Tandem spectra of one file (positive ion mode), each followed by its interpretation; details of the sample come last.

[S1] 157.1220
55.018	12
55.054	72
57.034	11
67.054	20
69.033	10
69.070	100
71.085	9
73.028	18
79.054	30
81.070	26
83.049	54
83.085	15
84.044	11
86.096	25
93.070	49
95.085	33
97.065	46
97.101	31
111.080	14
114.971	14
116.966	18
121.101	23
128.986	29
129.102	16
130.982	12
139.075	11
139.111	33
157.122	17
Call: Mass differences fit H2O to 139.111, 2 H2O to 121.101, C2H6O to 111.080, C2H4O2 to 97.101. Fragments with one fitting formula: 139.111 C9H15O+, 129.102 C6H13N2O+, 111.080 C7H11O+, 97.101 C7H13+, 97.065 C6H9O+, 95.085 C7H11+, 86.096 C5H12N+, 84.044 C4H6NO+, 83.085 C6H11+, 83.049 C5H7O+, 81.070 C6H9+, 73.028 C3H5O2+, 71.085 C5H11+, 69.070 C5H9+, 69.033 C4H5O+, 67.054 C5H7+, 57.034 C3H5O+, 55.054 C4H7+, 55.018 C3H3O+. Formula: undetermined. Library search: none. Eluted at 67 s.

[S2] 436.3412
57.070	9 (C4H9+)
70.953	5
71.086	14 (C5H11+)
73.939	2
149.023	100 (C8H5O3+)
162.190	2
167.033	11 (C8H7O4+)
205.159	3
Call: Ion C26H46NO4+, likely [M+NH4]+ of C26H42O4; structure open. Likely class: Benzene and substituted derivatives. Eluted at 68 s.
Candidates for C26H42O4 [M+NH4]+, with the chance of each: Dinonyl phthalate, CCCCCCCCCOC(=O)c1ccccc1C(=O)OCCCCCCCCC, p=0.11; Octyl decyl phthalate, CCCCCCCCCCOC(=O)c1ccccc1C(=O)OCCCCCCCC, p=0.05; 1-O-heptyl 2-O-undecyl benzene-1,2-dicarboxylate, CCCCCCCCCCCOC(=O)c1ccccc1C(=O)OCCCCCCC, p=0.04; bis(2-ethylheptyl) benzene-1,2-dicarboxylate, CCCCCC(CC)COC(=O)c1ccccc1C(=O)OCC(CC)CCCCC, p=0.03; other, p=0.77

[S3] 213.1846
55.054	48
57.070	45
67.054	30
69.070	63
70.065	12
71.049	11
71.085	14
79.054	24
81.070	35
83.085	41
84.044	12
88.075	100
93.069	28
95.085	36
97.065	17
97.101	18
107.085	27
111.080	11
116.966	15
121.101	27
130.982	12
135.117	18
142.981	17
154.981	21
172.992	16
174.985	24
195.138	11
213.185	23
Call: Fragments with one fitting formula: 111.080 C7H11O+, 97.101 C7H13+, 97.065 C6H9O+, 95.085 C7H11+, 83.085 C6H11+, 81.070 C6H9+, 71.085 C5H11+, 71.049 C4H7O+, 69.070 C5H9+, 67.054 C5H7+, 57.070 C4H9+, 55.054 C4H7+. Formula: undetermined. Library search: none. Eluted at 69 s.

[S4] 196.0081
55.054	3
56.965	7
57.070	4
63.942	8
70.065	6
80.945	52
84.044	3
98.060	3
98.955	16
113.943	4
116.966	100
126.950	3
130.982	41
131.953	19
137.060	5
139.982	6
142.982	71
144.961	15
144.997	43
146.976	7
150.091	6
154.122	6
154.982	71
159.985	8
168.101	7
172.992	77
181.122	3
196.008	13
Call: Likely inorganic or metal-containing ion. Eluted at 58 s.

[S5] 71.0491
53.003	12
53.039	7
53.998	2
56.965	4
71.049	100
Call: Ion C4H7O+, likely [M+H]+ of C4H6O; structure open. Eluted at 62 s.

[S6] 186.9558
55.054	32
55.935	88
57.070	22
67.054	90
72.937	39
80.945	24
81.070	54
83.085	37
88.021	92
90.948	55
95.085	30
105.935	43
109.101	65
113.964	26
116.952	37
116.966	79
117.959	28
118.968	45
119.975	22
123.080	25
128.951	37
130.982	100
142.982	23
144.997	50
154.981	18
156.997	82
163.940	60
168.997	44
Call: Likely inorganic or metal-containing ion. A better scan would help confirm this. Eluted at 61 s.

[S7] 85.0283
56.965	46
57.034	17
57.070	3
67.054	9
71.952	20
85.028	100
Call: Ion C4H5O2+, likely [M+H]+ of C4H4O2; structure open. Eluted at 64 s.

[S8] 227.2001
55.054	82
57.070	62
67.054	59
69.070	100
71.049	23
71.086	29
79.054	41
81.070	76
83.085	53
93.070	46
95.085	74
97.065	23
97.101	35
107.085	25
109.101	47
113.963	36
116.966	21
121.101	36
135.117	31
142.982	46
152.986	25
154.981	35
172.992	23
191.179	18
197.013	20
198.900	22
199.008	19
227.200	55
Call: Mass differences fit 2 H2O to 191.179. Fragments with one fitting formula: 109.101 C8H13+, 97.101 C7H13+, 97.065 C6H9O+, 95.085 C7H11+, 83.085 C6H11+, 81.070 C6H9+, 71.086 C5H11+, 71.049 C4H7O+, 69.070 C5H9+, 67.054 C5H7+, 57.070 C4H9+, 55.054 C4H7+. Formula: undetermined. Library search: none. Eluted at 68 s.

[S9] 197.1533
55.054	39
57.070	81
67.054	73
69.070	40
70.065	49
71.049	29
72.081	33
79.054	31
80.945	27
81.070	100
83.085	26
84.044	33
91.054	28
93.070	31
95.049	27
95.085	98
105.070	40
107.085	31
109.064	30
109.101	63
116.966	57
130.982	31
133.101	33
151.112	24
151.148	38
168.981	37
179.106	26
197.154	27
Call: Mass differences fit CH2O2 to 151.148, C2H6O to 151.112. Fragments with one fitting formula: 151.148 C11H19+, 151.112 C10H15O+, 109.101 C8H13+, 109.064 C7H9O+, 107.085 C8H11+, 95.085 C7H11+, 95.049 C6H7O+, 93.070 C7H9+, 83.085 C6H11+, 81.070 C6H9+, 79.054 C6H7+, 71.049 C4H7O+, 69.070 C5H9+, 67.054 C5H7+, 57.070 C4H9+, 55.054 C4H7+. Formula: undetermined. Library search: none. Eluted at 68 s.

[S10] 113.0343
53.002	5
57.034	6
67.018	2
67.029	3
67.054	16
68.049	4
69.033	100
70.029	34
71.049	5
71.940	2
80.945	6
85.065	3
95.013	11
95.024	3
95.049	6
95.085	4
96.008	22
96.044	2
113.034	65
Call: [M+H]+ of C4H4N2O2; best candidate, uncertain: Uracil, O=c1cc[nH]c(=O)[nH]1. Eluted at 59 s.

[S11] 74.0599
55.935	1
56.050	24 (C3H6N+)
57.034	15 (C3H5O+)
57.070	1
58.065	1
59.037	1
59.073	1
74.060	100 (C3H8NO+ (precursor))
Call: [M+H]+ of C3H7NO; best candidate, uncertain: Aminoacetone, CC(=O)CN. Eluted at 67 s.
Candidates for C3H7NO [M+H]+, with the chance of each: Aminoacetone, CC(=O)CN, p=0.51; other, p=0.49

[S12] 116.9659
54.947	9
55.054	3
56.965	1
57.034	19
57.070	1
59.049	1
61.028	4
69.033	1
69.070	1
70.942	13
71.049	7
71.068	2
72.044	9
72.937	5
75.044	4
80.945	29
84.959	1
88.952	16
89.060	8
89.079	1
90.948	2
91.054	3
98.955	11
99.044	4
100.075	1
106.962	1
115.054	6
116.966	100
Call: Mass differences fit H2O to 98.955, 2 H2O to 80.945. Formula: undetermined. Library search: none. Eluted at 57 s.

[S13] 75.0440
56.942	6
56.965	14
57.034	100 (C3H5O+)
58.029	3
72.937	7
75.044	14 (C3H7O2+ (precursor))
Call: Ion C3H7O2+, likely [M+H]+ of C3H6O2; structure open. Eluted at 63 s.
Candidates for C3H6O2 [M+H]+, with the chance of each: Hydroxyacetone, CC(=O)CO, p=0.30; Reuterin, O=CCCO, p=0.14; propionate, CCC(=O)O, p=0.10; oxido(propylidene)oxidanium, CCC=[O+][O-], p=0.05; oxetan-2-ol, OC1CCO1, p=0.04; other, p=0.37

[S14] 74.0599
55.935	1
56.050	24 (C3H6N+)
57.034	15 (C3H5O+)
57.070	1
58.065	1
59.073	1
74.060	100 (C3H8NO+ (precursor))
Call: [M+H]+ of C3H7NO; best candidate, uncertain: Aminoacetone, CC(=O)CN. Eluted at 56 s.
Candidates for C3H7NO [M+H]+, with the chance of each: Aminoacetone, CC(=O)CN, p=0.51; other, p=0.49

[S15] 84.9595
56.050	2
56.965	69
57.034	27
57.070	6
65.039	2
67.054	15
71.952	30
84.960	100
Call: Mass differences fit CO to 56.965. Formula: undetermined. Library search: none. Eluted at 62 s.

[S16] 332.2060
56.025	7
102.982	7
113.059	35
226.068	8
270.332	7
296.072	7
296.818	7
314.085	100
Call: Best ion formula, uncertain: C16H30NO6+. A better scan would help confirm this. Eluted at 65 s.

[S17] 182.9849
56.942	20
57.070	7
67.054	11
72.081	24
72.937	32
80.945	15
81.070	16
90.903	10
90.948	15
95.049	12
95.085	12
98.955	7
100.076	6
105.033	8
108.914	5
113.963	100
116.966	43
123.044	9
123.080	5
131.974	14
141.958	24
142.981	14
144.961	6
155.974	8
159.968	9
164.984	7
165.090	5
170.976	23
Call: Likely inorganic or metal-containing ion. Eluted at 71 s.

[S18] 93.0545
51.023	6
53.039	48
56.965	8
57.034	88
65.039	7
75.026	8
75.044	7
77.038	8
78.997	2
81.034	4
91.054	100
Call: Composition C3H9O3+; not identified further. Eluted at 58 s.

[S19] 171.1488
55.018	4 (C3H3O+)
55.054	34 (C4H7+)
57.034	4 (C3H5O+)
67.054	6 (C5H7+)
69.070	13 (C5H9+)
72.044	100 (C3H6NO+)
73.028	6
79.054	7 (C6H7+)
81.070	5 (C6H9+)
82.933	5
83.049	6 (C5H7O+)
83.085	31 (C6H11+)
89.071	88 (C3H9N2O+)
93.058	4
93.070	6 (C7H9+)
94.060	5
95.085	4 (C7H11+)
97.065	7 (C6H9O+)
97.101	5 (C7H13+)
107.085	8 (C8H11+)
114.971	10
116.966	12
125.096	5 (C8H13O+)
128.986	5
130.982	9
141.970	7
143.002	4
171.149	88 (C9H19N2O+ (precursor))
Call: Ion C9H19N2O+, likely [M+H]+ of C9H18N2O; structure open. A better scan would help confirm this. Eluted at 56 s.
Candidates for C9H18N2O [M+H]+, with the chance of each: 3-Cyclohexyl-1,1-dimethylurea, CN(C)C(=O)NC1CCCCC1, p=0.35; [(E)-hex-2-enyl] N,N-dimethylcarbamimidate, CCCC=CCOC(=N)N(C)C, p=0.03; other, p=0.62

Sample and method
Mass spectrometer: Q Exactive
Sample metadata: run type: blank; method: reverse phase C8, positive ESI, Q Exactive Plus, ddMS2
Project: Mice GIMap Large-Intestine Positive
MassIVE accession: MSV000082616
